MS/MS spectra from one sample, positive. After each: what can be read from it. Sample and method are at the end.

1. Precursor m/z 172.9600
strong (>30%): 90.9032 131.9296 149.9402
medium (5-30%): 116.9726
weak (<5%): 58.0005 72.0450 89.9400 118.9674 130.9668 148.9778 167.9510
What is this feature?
Likely inorganic or metal-containing ion. Estimated probability 0.80. Elutes at 10.7 min.

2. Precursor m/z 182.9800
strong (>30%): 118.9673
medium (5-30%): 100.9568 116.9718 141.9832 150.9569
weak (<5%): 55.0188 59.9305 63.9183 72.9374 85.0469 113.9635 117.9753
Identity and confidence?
Likely inorganic or metal-containing ion. Estimated probability 0.80. Elutes at 10.8 min.

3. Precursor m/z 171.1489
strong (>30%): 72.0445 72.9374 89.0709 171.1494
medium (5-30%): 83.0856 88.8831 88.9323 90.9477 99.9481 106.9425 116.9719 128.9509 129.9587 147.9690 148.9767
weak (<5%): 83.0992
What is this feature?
Ion formula probably C9H19N2O+. The call may need more than this one scan. Elutes at 10.8 min.

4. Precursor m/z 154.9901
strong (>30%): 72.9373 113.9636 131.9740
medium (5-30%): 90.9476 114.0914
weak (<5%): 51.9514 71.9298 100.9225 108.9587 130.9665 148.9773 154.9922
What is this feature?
Likely inorganic or metal-containing ion. Estimated probability 0.80. Elutes at 10.9 min.

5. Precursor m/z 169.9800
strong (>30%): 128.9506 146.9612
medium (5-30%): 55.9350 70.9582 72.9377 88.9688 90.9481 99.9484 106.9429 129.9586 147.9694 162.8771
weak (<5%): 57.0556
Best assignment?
Likely inorganic or metal-containing ion. Estimated probability 0.80. Elutes at 11.2 min.

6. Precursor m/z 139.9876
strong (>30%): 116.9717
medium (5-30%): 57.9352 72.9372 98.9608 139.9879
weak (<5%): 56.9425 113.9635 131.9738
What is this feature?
Likely inorganic or metal-containing ion. Estimated probability 0.80. Elutes at 11.2 min.

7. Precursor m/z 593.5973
strong (>30%): 310.3091 [C20H40NO+]
medium (5-30%): 148.9443 210.8722 251.8623 309.3253 [C20H41N2+] 311.3117 316.0421 327.3377 [C20H43N2O+] 563.1932
weak (<5%): 51.9882
Which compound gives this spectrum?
[M+H]+ of C38H76N2O2; a weak lead is CCCCCCCCCCCCCCCCCC(=O)NCCNC(=O)CCCCCCCCCCCCCCCCC or something close to it. Likely class: Fatty Acyls. Estimated probability 0.52. Elutes at 11.2 min.
Possible structures for C38H76N2O2 [M+H]+ (probability): CCCCCCCCCCCCCCCCCC(=O)NCCNC(=O)CCCCCCCCCCCCCCCCC 46% | other 54%

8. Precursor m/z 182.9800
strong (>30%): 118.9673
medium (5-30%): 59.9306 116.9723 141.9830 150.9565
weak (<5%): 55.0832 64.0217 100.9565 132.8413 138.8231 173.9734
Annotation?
Likely inorganic or metal-containing ion. Estimated probability 0.80. Elutes at 11.3 min.

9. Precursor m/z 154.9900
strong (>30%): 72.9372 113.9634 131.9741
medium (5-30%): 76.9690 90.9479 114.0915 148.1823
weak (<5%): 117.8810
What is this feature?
Likely inorganic or metal-containing ion. Estimated probability 0.80. Elutes at 11.4 min.

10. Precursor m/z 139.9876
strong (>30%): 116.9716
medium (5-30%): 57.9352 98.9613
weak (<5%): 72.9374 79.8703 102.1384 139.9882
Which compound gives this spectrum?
Likely inorganic or metal-containing ion. Estimated probability 0.80. Elutes at 11.7 min.

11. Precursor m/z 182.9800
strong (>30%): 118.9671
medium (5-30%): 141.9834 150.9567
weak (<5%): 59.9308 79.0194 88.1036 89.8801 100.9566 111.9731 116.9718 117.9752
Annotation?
Likely inorganic or metal-containing ion. Estimated probability 0.80. Elutes at 11.8 min.

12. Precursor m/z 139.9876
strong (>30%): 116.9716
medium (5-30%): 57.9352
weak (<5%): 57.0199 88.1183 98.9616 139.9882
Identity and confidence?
Likely inorganic or metal-containing ion. Estimated probability 0.80. Elutes at 12.2 min.

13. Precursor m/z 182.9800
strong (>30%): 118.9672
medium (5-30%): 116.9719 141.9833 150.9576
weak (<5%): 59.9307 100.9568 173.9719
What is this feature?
Likely inorganic or metal-containing ion. Estimated probability 0.80. Elutes at 12.3 min.

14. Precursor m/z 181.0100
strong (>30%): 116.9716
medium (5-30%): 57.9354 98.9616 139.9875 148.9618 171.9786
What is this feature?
Likely inorganic or metal-containing ion. Estimated probability 0.80. Elutes at 12.6 min.

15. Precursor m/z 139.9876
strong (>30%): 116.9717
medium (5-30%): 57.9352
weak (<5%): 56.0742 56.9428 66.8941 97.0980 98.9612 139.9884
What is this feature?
Likely inorganic or metal-containing ion. Estimated probability 0.80. Elutes at 12.7 min.

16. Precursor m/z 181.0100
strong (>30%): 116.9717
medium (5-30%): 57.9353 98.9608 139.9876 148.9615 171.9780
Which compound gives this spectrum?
Likely inorganic or metal-containing ion. Estimated probability 0.80. Elutes at 13.1 min.

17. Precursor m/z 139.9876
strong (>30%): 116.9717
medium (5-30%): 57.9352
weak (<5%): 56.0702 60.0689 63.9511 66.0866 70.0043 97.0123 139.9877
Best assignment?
Likely inorganic or metal-containing ion. Estimated probability 0.65. Elutes at 13.2 min.

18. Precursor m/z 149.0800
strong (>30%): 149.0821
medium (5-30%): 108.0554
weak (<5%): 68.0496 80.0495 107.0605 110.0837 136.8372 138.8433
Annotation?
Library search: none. No confident formula. Elutes at 13.7 min.

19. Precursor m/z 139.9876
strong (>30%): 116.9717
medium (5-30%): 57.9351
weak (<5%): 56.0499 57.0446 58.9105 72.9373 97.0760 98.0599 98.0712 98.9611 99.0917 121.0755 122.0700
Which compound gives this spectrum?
Reads as nickel adduct ion (NiC4H6N2+). Estimated probability 0.60. Elutes at 13.7 min.

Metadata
Acquired on: Q Exactive
Run type: blank
Method: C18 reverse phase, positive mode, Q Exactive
Title: ONR Primary - Stool
Keywords: sleep, GNPS, ONR, Stool, Metabolomics
